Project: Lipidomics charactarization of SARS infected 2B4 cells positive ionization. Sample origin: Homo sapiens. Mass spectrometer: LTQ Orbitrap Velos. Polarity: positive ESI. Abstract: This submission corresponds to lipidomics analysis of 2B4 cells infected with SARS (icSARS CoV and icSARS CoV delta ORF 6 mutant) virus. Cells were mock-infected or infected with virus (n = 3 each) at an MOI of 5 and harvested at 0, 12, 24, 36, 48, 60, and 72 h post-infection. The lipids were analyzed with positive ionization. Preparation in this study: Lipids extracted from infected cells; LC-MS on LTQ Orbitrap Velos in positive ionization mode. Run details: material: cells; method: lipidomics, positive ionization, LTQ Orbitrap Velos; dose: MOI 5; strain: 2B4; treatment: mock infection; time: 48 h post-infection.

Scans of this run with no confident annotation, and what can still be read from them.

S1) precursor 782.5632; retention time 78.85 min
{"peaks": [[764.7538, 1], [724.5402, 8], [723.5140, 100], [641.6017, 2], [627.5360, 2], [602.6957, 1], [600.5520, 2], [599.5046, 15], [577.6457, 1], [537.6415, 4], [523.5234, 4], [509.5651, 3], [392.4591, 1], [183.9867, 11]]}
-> Probably PC 34:1, C42H82NO8P, as [M+Na]+. This scan alone may not settle the call.

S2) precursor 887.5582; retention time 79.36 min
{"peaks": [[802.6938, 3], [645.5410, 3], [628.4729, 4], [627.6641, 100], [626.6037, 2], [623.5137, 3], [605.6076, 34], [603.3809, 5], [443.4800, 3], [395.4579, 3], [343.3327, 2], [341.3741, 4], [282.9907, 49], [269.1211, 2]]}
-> Ion formula C45H85NaO13P+; adduct and structure open. This scan alone may not settle the call.

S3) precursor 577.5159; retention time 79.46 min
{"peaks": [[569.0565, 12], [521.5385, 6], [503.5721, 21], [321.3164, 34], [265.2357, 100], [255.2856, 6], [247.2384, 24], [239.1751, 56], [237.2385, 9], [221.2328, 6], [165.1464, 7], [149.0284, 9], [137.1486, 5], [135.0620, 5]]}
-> Ion formula C37H69O4+; adduct and structure open. This scan alone may not settle the call.

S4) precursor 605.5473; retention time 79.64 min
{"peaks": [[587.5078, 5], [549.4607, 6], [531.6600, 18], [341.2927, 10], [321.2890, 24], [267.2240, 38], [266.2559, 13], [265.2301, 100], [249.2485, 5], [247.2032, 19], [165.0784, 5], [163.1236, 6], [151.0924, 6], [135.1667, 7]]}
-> Tentative composition C39H73O4+. This scan alone may not settle the call.

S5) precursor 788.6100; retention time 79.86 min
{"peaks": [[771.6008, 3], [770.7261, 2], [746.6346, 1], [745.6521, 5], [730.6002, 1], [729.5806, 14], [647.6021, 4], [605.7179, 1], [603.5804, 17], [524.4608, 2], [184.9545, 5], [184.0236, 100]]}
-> Tentatively the lipid PC 36:1 (C44H86NO8P, [M+H]+). This scan alone may not settle the call.
Assigned peaks: 603.5804: C37H80O3P+ | 184.0236: C7H6NO5+

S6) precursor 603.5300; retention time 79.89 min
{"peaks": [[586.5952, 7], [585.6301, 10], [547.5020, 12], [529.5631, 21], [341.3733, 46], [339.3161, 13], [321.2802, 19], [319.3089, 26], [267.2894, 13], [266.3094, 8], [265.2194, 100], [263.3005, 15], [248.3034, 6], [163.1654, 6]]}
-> Tentative composition C39H71O4+. This scan alone may not settle the call. Some main peaks are unassigned, so the spectrum may be mixed.

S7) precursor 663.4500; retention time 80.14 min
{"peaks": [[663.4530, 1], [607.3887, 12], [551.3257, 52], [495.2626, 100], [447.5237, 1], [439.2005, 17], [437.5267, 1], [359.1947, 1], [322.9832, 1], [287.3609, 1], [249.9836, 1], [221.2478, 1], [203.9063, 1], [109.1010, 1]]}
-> [M+H]+ of C42H63O4P; probably Tris(2,4-di-tert-butylphenyl)phosphate, CC(C)(C)c1ccc(OP(=O)(Oc2ccc(C(C)(C)C)cc2C(C)(C)C)Oc2ccc(C(C)(C)C)cc2C(C)(C)C)c(C(C)(C)C)c1 or a near isomer. Likely class: Organic phosphoric acids and derivatives.
Chance of each structure for C42H63O4P [M+H]+: Tris(2,4-di-tert-butylphenyl)phosphate, CC(C)(C)c1ccc(OP(=O)(Oc2ccc(C(C)(C)C)cc2C(C)(C)C)Oc2ccc(C(C)(C)C)cc2C(C)(C)C)c(C(C)(C)C)c1 (0.43) | tris(3,5-ditert-butylphenyl) phosphate, CC(C)(C)c1cc(OP(=O)(Oc2cc(C(C)(C)C)cc(C(C)(C)C)c2)Oc2cc(C(C)(C)C)cc(C(C)(C)C)c2)cc(C(C)(C)C)c1 (0.04) | not listed (0.53)
Assigned peaks: 663.4530: C42H64O4P+ (precursor) | 607.3887: C38H56O4P+ loss of C4H8 | 551.3257: C34H48O4P+ | 495.2626: C30H40O4P+ | 439.2005: C26H32O4P+

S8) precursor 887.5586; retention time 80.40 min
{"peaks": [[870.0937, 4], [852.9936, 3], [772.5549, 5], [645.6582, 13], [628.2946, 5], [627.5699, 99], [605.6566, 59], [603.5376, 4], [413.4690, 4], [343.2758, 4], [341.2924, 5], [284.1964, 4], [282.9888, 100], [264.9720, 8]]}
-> Tentative composition C47H84O13P+. This scan alone may not settle the call.

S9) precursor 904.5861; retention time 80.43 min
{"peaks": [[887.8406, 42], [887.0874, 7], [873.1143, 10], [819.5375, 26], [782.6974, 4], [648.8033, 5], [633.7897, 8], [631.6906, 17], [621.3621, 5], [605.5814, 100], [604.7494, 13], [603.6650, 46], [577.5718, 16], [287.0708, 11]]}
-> Tentative composition C47H87NO13P+.

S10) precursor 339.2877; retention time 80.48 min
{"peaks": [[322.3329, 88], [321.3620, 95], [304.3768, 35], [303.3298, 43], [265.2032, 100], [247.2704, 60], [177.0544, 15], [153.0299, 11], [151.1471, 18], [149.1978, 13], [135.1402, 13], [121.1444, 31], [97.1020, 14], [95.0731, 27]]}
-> Ion formula C21H39O3+; adduct and structure open. This scan alone may not settle the call. Some main peaks are unassigned, so the spectrum may be mixed.

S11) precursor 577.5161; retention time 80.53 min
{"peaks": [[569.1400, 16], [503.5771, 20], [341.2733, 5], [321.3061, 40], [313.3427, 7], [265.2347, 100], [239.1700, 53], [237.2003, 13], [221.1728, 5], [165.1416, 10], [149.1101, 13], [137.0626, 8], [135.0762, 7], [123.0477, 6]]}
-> Ion formula C37H69O4+; adduct and structure open. This scan alone may not settle the call. Some main peaks are unassigned, so the spectrum may be mixed.

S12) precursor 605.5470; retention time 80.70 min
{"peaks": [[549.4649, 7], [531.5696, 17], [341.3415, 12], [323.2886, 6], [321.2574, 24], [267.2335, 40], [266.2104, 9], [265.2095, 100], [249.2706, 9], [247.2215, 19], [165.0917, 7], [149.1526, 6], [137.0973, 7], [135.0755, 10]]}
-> Tentative composition C39H73O4+. This scan alone may not settle the call.

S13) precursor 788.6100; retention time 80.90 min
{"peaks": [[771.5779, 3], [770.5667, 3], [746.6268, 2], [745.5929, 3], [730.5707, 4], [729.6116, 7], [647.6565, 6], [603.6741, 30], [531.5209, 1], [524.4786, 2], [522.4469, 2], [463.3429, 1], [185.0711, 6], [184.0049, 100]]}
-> Tentative composition C44H87NO8P+. This scan alone may not settle the call. Some main peaks are unassigned, so the spectrum may be mixed.

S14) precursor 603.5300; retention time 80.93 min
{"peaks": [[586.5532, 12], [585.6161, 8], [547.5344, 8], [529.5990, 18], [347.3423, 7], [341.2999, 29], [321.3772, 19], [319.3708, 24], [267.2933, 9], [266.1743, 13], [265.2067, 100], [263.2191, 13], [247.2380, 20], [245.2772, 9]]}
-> Tentative composition C39H71O4+. This scan alone may not settle the call. Some main peaks are unassigned, so the spectrum may be mixed.

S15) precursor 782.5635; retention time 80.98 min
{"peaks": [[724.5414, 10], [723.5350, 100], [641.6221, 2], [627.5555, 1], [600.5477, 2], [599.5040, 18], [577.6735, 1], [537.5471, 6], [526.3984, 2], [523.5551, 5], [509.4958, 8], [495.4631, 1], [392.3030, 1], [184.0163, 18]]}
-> Ion formula C42H82NNaO8P+; adduct and structure open. This scan alone may not settle the call.

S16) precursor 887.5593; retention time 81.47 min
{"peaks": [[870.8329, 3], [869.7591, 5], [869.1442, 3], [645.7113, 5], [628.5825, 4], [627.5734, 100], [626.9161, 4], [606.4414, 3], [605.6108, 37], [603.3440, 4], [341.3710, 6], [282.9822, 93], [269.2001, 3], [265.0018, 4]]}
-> Tentative composition C45H85NaO13P+. This scan alone may not settle the call.

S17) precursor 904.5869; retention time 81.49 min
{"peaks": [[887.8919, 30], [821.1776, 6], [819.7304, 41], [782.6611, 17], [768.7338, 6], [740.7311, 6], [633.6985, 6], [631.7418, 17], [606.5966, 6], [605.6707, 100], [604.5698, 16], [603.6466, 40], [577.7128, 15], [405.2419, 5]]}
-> Tentative composition C47H87NO13P+. Some main peaks are unassigned, so the spectrum may be mixed.

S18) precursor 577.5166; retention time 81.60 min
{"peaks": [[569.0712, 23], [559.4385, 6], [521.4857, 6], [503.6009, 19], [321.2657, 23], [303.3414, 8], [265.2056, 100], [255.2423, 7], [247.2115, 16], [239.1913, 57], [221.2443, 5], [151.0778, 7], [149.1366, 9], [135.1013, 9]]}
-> Tentative composition C37H69O4+. Some main peaks are unassigned, so the spectrum may be mixed.

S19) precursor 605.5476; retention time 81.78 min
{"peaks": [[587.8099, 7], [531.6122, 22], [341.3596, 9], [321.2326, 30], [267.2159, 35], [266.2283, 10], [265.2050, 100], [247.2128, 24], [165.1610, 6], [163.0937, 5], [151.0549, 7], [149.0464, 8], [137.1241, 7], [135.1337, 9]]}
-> Tentative composition C39H73O4+. This scan alone may not settle the call.

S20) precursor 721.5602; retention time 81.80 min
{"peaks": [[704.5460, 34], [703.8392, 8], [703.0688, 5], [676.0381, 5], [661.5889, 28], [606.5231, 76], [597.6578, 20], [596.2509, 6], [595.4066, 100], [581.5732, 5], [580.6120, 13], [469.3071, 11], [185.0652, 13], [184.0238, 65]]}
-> Tentative composition C42H78N2O5P+. This scan alone may not settle the call.

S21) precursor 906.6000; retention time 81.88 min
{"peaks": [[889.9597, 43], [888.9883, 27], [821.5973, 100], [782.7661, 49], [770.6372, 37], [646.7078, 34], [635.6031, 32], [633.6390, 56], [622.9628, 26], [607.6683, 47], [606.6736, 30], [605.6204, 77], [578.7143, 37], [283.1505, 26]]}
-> Tentative composition C47H89NO13P+. Another ion of the same compound would help confirm this.

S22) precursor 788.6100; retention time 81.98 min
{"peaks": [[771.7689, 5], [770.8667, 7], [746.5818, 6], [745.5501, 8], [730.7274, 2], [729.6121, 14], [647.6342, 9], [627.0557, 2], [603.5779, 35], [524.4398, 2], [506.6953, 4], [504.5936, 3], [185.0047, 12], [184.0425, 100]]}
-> Tentative composition C44H87NO8P+. This scan alone may not settle the call.
Assigned peaks: 729.6121: C43H86O6P+ loss of CHNO2

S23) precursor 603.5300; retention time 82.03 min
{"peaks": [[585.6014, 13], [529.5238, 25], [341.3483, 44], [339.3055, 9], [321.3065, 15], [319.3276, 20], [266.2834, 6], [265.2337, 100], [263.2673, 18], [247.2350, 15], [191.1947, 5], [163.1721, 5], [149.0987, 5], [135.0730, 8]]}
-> Ion formula C39H71O4+; adduct and structure open. This scan alone may not settle the call. Some main peaks are unassigned, so the spectrum may be mixed.

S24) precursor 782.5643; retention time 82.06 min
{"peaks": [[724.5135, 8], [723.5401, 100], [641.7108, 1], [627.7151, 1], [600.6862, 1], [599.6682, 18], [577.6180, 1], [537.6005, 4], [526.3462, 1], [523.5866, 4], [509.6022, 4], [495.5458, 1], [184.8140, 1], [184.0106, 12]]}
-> Ion formula C42H82NNaO8P+; adduct and structure open. This scan alone may not settle the call. Some main peaks are unassigned, so the spectrum may be mixed.

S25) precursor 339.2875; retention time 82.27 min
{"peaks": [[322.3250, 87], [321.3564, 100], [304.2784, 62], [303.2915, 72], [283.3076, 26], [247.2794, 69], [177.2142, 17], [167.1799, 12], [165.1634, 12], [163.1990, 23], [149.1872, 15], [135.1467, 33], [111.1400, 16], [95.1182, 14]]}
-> Tentative composition C21H39O3+. This scan alone may not settle the call. Some main peaks are unassigned, so the spectrum may be mixed.

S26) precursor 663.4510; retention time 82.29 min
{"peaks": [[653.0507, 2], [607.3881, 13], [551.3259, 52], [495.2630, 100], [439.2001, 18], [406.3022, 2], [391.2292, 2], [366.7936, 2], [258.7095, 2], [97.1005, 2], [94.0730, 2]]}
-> [M+H]+ of C42H63O4P; probably Tris(2,4-di-tert-butylphenyl)phosphate, CC(C)(C)c1ccc(OP(=O)(Oc2ccc(C(C)(C)C)cc2C(C)(C)C)Oc2ccc(C(C)(C)C)cc2C(C)(C)C)c(C(C)(C)C)c1 or a near isomer. Likely class: Organic phosphoric acids and derivatives.
Chance of each structure for C42H63O4P [M+H]+: Tris(2,4-di-tert-butylphenyl)phosphate, CC(C)(C)c1ccc(OP(=O)(Oc2ccc(C(C)(C)C)cc2C(C)(C)C)Oc2ccc(C(C)(C)C)cc2C(C)(C)C)c(C(C)(C)C)c1 (0.43) | tris(3,5-ditert-butylphenyl) phosphate, CC(C)(C)c1cc(OP(=O)(Oc2cc(C(C)(C)C)cc(C(C)(C)C)c2)Oc2cc(C(C)(C)C)cc(C(C)(C)C)c2)cc(C(C)(C)C)c1 (0.04) | not listed (0.53)
Assigned peaks: 607.3881: C38H56O4P+ loss of C4H8 | 551.3259: C34H48O4P+ | 495.2630: C30H40O4P+ | 439.2001: C26H32O4P+

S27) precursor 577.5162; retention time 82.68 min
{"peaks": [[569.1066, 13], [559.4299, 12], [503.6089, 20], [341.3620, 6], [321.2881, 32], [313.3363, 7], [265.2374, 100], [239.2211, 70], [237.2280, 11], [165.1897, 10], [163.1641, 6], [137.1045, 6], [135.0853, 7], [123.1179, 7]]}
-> Ion formula C37H69O4+; adduct and structure open. This scan alone may not settle the call. Some main peaks are unassigned, so the spectrum may be mixed.

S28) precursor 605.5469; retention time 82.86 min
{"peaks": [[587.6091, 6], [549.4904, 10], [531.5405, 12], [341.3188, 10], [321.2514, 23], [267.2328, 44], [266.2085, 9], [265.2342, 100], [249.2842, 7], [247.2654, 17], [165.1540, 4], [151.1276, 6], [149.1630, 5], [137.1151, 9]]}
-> Tentative composition C39H73O4+. This scan alone may not settle the call.

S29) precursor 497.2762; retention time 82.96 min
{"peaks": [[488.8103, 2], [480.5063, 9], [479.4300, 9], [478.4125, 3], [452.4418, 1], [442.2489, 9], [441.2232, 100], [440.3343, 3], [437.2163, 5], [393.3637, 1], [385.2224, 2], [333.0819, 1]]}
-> Ion formula C28H43NaO4P+; adduct and structure open. Another ion of the same compound would help confirm this. Some main peaks are unassigned, so the spectrum may be mixed.
